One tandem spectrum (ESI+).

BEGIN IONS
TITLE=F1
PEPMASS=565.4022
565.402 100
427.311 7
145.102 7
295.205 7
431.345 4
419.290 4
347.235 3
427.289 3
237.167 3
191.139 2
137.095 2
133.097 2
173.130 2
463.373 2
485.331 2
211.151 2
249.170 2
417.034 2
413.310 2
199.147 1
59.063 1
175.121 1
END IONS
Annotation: Small ions: 133.097 C5H13N2O2+. RT 4.4 min.

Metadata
This injection: method: reversed-phase LC-MS QTOF positive mode; run type: pooled QC
Data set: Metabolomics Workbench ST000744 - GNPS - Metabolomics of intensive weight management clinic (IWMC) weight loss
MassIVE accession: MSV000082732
